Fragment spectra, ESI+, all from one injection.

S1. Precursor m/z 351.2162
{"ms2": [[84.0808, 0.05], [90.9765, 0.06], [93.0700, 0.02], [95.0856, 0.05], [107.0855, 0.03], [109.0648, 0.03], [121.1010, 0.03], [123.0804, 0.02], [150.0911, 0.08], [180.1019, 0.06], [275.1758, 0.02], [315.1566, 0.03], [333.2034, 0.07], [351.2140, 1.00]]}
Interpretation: By mass alone: 121.1010 C9H13+, 107.0855 C8H11+, 95.0856 C7H11+, 93.0700 C7H9+, 84.0808 C5H10N+. Often a marker: 84.0808 (lysine or pipecolate immonium); isomers are possible. No formula scored well. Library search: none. tR 3.4 min.

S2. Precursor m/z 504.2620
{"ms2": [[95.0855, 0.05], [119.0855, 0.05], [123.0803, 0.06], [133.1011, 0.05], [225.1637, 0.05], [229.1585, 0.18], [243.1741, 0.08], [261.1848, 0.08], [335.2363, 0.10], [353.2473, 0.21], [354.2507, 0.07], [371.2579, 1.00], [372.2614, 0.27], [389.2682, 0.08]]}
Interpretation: Ion formula C24H42NO8S+; adduct and structure open. tR 3.5 min.

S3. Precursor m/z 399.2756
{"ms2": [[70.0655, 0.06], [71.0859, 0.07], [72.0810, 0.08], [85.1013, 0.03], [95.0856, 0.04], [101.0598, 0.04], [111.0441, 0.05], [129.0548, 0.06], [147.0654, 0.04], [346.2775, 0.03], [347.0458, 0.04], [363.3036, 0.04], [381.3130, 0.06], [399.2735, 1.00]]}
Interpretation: By mass alone: 95.0856 C7H11+, 85.1013 C6H13+, 72.0810 C4H10N+, 71.0859 C5H11+, 70.0655 C4H8N+. Often a marker: 70.0655 (proline immonium); isomers are possible. No formula scored well. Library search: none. tR 3.4 min.

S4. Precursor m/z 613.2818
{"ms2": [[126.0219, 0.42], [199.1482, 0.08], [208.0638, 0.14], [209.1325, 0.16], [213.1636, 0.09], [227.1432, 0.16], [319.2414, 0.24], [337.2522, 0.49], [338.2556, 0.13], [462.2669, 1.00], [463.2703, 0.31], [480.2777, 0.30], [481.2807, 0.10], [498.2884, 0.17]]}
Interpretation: Tentatively 3-Sulfocholyltaurine, CC(CCC(=O)NCCS(=O)(=O)O)C1CCC2C3C(O)CC4CC(OS(=O)(=O)O)CCC4(C)C3CC(O)C12C or a related isomer (C26H45NO10S2, [M+NH4]+). Likely class: Steroids and steroid derivatives. Confidence 0.52. tR 3.5 min.
Candidates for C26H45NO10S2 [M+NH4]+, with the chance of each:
  3-Sulfocholyltaurine, CC(CCC(=O)NCCS(=O)(=O)O)C1CCC2C3C(O)CC4CC(OS(=O)(=O)O)CCC4(C)C3CC(O)C12C (0.24)
  CC(CCC(=O)NCCS(=O)(=O)O)C1CCC2C3C(OS(=O)(=O)O)CC4CC(O)CCC4(C)C3CC(O)C12C (0.14)
  CC(CCC(=O)NCCS(=O)(=O)O)C1CCC2C3C(O)CC4CC(O)CCC4(C)C3CC(OS(=O)(=O)O)C12C (in silico) (0.03)
  something else (0.59)

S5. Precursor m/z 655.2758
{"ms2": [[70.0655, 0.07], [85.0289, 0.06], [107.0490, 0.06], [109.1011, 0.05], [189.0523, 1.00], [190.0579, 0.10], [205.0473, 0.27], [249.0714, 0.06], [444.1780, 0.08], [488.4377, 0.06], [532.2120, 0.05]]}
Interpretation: By mass alone: 109.1011 C8H13+, 85.0289 C4H5O2+, 70.0655 C4H8N+. No formula scored well. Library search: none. tR 3.5 min.

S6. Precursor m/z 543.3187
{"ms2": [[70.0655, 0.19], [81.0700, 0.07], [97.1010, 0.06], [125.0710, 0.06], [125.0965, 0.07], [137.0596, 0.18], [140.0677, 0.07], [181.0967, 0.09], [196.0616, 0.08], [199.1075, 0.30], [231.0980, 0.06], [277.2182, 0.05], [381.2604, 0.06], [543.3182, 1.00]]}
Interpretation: By mass alone: 125.0965 C8H13O+, 97.1010 C7H13+, 81.0700 C6H9+, 70.0655 C4H8N+. Often a marker: 70.0655 (proline immonium); isomers are possible. No formula scored well. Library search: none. tR 3.4 min.

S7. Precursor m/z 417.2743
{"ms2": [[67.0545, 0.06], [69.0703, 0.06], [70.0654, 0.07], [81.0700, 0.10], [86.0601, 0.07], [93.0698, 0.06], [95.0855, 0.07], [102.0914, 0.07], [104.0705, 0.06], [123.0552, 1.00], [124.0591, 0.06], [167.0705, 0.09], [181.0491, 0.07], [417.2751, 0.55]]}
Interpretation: Tentative composition C22H38N2NaO4+. Another ion of the same compound would help confirm this. Confidence 0.54. tR 3.6 min.

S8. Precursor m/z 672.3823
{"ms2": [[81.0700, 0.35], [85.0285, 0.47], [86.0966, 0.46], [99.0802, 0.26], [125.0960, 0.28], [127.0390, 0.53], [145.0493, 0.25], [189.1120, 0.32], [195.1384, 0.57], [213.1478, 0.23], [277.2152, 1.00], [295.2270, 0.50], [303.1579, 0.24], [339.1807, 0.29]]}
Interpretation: By mass alone: 86.0966 C5H12N+, 85.0285 C4H5O2+, 81.0700 C6H9+. Often a marker: 86.0966 (leucine or isoleucine immonium); isomers are possible. No formula scored well. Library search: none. tR 3.4 min.

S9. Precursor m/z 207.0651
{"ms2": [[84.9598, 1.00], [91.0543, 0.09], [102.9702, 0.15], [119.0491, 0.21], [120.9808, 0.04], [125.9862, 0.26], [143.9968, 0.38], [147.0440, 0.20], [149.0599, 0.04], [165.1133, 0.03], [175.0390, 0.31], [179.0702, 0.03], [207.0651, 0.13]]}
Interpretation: Precursor loses CH4O to 175.0390, C2H4O2 to 147.0440. Tentative composition C11H11O4+. Much of the strong signal is not assigned to this ion. tR 3.4 min.

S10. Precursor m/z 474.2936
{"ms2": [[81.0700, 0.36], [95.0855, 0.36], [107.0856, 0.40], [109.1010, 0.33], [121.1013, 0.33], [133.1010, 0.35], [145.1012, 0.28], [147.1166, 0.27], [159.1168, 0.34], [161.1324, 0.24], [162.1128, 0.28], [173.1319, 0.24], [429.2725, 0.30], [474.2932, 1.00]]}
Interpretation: Precursor loses CH3NO to 429.2725. C24H41N3NaO5+; most likely C24H41N3O5 as [M+Na]+. No structure assigned. Another ion of the same compound would help confirm this. Confidence 0.86. tR 3.4 min.

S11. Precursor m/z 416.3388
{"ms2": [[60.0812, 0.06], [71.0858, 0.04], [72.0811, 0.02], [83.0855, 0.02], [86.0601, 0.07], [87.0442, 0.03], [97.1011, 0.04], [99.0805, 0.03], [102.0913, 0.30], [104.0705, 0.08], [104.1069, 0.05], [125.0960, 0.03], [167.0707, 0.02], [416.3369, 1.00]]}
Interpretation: Tentative composition C23H46NO5+. This scan alone may not settle the call. Confidence 0.71. tR 3.4 min.

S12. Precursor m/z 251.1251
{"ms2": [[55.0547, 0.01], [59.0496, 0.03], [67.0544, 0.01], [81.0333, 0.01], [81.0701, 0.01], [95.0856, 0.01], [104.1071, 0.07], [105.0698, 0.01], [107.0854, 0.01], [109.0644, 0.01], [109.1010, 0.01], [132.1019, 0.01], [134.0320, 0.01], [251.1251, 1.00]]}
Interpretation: Ion formula C12H20NaO4+; adduct and structure open. This scan alone may not settle the call. tR 3.5 min.

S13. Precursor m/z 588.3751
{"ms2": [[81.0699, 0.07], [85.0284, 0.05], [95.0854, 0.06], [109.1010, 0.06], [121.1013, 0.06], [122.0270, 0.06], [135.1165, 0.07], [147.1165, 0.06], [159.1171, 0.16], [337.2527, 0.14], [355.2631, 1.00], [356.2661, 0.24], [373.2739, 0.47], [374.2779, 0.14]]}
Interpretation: C30H54NO10+; most likely C30H50O10 as [M+NH4]+. No structure assigned. Much of the strong signal is not assigned to this ion. tR 3.6 min.

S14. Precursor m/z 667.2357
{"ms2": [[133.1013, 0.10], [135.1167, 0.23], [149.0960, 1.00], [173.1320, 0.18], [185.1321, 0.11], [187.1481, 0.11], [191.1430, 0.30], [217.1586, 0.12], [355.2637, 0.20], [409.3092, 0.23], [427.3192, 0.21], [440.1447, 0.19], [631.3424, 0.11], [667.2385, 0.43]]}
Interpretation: C33H40NaO13+; most likely C33H40O13 as [M+Na]+. No structure assigned. Another ion of the same compound would help confirm this. Confidence 0.86. tR 3.5 min.

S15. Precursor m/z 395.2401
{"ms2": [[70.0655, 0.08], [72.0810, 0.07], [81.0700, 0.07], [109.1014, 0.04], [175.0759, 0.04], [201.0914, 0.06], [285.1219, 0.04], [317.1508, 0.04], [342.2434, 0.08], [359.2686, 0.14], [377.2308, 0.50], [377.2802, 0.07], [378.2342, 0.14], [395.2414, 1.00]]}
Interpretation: Precursor loses H2O to 377.2308. By mass alone: 109.1014 C8H13+, 81.0700 C6H9+, 72.0810 C4H10N+, 70.0655 C4H8N+. Often a marker: 70.0655 (proline immonium); isomers are possible. No formula scored well. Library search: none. tR 3.5 min.

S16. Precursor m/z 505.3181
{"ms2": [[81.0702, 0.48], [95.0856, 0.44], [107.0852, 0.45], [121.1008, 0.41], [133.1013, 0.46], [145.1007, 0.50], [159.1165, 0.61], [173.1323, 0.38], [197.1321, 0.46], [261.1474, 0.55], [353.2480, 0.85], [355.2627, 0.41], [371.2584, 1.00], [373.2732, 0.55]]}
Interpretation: C29H45O7+; most likely C29H44O7 as [M+H]+. No structure assigned. This scan alone may not settle the call. Confidence 0.88. tR 3.5 min.

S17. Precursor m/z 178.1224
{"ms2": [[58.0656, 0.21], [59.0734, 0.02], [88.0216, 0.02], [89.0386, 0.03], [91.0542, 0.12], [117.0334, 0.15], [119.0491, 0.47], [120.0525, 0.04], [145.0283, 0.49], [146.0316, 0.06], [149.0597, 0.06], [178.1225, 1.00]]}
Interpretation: Precursor loses C3H9N to 119.0491. C11H16NO+; most likely C11H16NO as [M]+. No structure assigned. Confidence 0.83. tR 3.4 min.
Candidates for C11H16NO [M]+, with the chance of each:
  (3-formylphenyl)methyl-trimethylazanium, C[N+](C)(C)Cc1cccc(C=O)c1 (0.22)
  trimethyl(phenacyl)azanium, C[N+](C)(C)CC(=O)c1ccccc1 (0.17)
  (2-formylphenyl)methyl-trimethylazanium, C[N+](C)(C)Cc1ccccc1C=O (0.10)
  (4-formylphenyl)methyl-trimethylazanium, C[N+](C)(C)Cc1ccc(C=O)cc1 (0.04)
  something else (0.47)

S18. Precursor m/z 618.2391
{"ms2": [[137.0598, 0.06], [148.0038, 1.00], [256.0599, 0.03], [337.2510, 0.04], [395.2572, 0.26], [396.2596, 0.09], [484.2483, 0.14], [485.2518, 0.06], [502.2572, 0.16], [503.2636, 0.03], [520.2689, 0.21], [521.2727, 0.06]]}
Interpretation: Tentatively 3-Sulfocholyltaurine, CC(CCC(=O)NCCS(=O)(=O)O)C1CCC2C3C(O)CC4CC(OS(=O)(=O)O)CCC4(C)C3CC(O)C12C or a related isomer (C26H45NO10S2, [M+Na]+). Confidence 0.52. tR 3.6 min.
Candidates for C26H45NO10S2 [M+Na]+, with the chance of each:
  3-Sulfocholyltaurine, CC(CCC(=O)NCCS(=O)(=O)O)C1CCC2C3C(O)CC4CC(OS(=O)(=O)O)CCC4(C)C3CC(O)C12C (0.10)
  CC(CCC(=O)NCCS(=O)(=O)O)C1CCC2C3C(OS(=O)(=O)O)CC4CC(O)CCC4(C)C3CC(O)C12C (0.09)
  CC(CCC(=O)NCCS(=O)(=O)O)C1CCC2C3C(OS(=O)(=O)O)C(O)C4CC(O)CCC4(C)C3CCC12C (0.07)
  something else (0.74)

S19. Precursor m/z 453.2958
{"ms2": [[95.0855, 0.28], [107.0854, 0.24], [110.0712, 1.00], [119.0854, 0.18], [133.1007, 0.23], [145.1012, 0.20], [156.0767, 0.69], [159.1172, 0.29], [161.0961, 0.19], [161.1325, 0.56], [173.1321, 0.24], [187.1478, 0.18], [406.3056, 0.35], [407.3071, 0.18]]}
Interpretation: Tentative composition C29H41O4+. This scan alone may not settle the call. Confidence 0.80. tR 3.6 min.

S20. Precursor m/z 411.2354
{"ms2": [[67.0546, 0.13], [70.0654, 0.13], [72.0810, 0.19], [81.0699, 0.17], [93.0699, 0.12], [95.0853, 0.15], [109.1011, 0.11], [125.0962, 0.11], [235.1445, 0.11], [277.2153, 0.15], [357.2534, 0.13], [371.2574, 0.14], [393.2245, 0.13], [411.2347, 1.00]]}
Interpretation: Precursor loses H2O to 393.2245. By mass alone: 95.0853 C7H11+, 81.0699 C6H9+, 72.0810 C4H10N+, 70.0654 C4H8N+, 67.0546 C5H7+. Often a marker: 70.0654 (proline immonium); isomers are possible. No formula scored well. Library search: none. tR 3.5 min.

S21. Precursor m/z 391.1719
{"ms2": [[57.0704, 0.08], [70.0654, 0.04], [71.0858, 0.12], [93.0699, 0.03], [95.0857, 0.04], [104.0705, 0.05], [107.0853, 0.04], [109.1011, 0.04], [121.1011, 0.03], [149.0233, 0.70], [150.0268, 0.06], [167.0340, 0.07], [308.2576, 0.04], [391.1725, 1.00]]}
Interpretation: C19H28NaO7+; most likely C19H28O7 as [M+Na]+. No structure assigned. Another ion of the same compound would help confirm this. Confidence 0.72. tR 3.4 min.

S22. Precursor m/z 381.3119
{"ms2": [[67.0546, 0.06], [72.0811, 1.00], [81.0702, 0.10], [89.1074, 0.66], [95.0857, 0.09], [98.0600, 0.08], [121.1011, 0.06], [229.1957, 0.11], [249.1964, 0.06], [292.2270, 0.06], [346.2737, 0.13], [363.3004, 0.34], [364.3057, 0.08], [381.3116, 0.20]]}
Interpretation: Precursor loses H2O to 363.3004, H2O + NH3 to 346.2737. C22H41N2O3+; most likely C22H40N2O3 as [M+H]+. No structure assigned. Confidence 0.82. tR 3.5 min.
Candidates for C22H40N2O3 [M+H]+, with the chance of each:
  CCCCCC(O)C=CC1CCC(=O)C1CCCCC(=O)NCCCCN (in silico) (0.11)
  something else (0.89)

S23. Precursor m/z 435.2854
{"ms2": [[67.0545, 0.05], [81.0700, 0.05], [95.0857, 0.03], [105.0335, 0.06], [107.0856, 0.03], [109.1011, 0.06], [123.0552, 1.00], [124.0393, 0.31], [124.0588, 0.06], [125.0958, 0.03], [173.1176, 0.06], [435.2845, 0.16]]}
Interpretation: Tentative composition C24H39N2O5+. This scan alone may not settle the call. Confidence 0.70. tR 3.4 min.

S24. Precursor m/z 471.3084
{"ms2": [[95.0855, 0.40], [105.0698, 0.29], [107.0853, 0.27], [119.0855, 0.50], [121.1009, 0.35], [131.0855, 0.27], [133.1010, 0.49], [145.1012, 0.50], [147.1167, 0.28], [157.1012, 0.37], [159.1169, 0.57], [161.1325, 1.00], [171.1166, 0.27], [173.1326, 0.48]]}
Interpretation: C29H43O5+; most likely C29H42O5 as [M+H]+. No structure assigned. Confidence 0.86. tR 3.6 min.

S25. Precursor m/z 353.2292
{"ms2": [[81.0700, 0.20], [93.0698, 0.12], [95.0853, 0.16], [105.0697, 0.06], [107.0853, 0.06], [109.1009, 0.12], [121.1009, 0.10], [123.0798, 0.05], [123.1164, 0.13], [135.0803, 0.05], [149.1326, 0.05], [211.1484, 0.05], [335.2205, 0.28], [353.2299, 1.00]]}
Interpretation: Precursor loses H2O to 335.2205. Tentative composition C20H33O5+. This scan alone may not settle the call. Confidence 0.70. tR 3.5 min.

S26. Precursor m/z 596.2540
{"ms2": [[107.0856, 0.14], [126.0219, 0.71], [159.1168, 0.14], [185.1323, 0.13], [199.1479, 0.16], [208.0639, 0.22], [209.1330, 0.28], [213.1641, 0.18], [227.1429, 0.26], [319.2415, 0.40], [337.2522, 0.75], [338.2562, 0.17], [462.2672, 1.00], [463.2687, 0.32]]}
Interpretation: Tentatively 3-Sulfocholyltaurine, CC(CCC(=O)NCCS(=O)(=O)O)C1CCC2C3C(O)CC4CC(OS(=O)(=O)O)CCC4(C)C3CC(O)C12C or a related isomer (C26H45NO10S2, [M+H]+). Likely class: Steroids and steroid derivatives. Confidence 0.52. tR 3.6 min.
Candidates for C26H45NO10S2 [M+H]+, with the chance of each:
  3-Sulfocholyltaurine, CC(CCC(=O)NCCS(=O)(=O)O)C1CCC2C3C(O)CC4CC(OS(=O)(=O)O)CCC4(C)C3CC(O)C12C (0.26)
  CC(CCC(=O)NCCS(=O)(=O)O)C1CCC2C3C(OS(=O)(=O)O)CC4CC(O)CCC4(C)C3CC(O)C12C (0.13)
  CC(CCC(=O)NCCS(=O)(=O)O)C1CCC2C3C(OS(=O)(=O)O)C(O)C4CC(O)CCC4(C)C3CCC12C (0.06)
  something else (0.55)

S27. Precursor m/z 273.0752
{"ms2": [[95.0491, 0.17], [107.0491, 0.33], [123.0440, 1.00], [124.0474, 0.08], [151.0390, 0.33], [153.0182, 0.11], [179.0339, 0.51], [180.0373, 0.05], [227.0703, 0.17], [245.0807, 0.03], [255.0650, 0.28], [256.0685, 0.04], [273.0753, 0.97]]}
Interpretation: Precursor loses H2O to 255.0650, CH2O2 to 227.0703. Tentatively BIDD:ER0071, O=C1c2c(O)cc(O)cc2OCC1c1ccc(O)cc1 (C15H12O5, [M+H]+). Likely class: Isoflavonoids. Confidence 0.53. tR 3.4 min.
Candidates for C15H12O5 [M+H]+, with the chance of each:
  BIDD:ER0071, O=C1c2c(O)cc(O)cc2OCC1c1ccc(O)cc1 (0.53)
  6-Hydroxydihydrodaidzein, O=C1c2cc(O)c(O)cc2OCC1c1ccc(O)cc1 (0.18)
  8-Hydroxydihydrodaidzein, O=C1c2ccc(O)c(O)c2OCC1c1ccc(O)cc1 (0.05)
  7,8-dihydroxy-3-(4-hydroxyphenyl)-3,4-dihydrochromen-2-one, O=C1Oc2c(ccc(O)c2O)CC1c1ccc(O)cc1 (0.04)
  something else (0.20)

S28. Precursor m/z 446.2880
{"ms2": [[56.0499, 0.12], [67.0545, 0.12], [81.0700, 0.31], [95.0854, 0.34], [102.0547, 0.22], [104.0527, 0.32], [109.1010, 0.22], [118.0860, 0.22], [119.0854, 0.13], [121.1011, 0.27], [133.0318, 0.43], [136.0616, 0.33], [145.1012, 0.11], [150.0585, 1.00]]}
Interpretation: By mass alone: 121.1011 C9H13+, 118.0860 C5H12NO2+, 109.1010 C8H13+, 95.0854 C7H11+, 81.0700 C6H9+. No formula scored well. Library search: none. tR 3.4 min.

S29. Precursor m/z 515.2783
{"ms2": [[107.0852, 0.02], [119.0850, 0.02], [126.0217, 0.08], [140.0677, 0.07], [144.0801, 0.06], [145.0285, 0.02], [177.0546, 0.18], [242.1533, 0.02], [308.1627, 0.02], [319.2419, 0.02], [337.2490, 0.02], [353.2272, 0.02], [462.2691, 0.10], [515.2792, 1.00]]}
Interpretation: Precursor loses C6H10O5 to 353.2272. Tentative composition C24H44NaO10+. Another ion of the same compound would help confirm this. Confidence 0.64. tR 3.5 min.

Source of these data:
Organism or sample type: Mus musculus
Mass spectrometer: Q Exactive
Study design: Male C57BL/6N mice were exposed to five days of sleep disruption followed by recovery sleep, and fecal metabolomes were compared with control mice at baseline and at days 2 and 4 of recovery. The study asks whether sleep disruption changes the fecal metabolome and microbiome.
Material: feces
Strain: C57BL/6N
Method: C18 UHPLC, Q Exactive, positive mode
Dataset: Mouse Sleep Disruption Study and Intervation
Keywords: Sleep Disruption
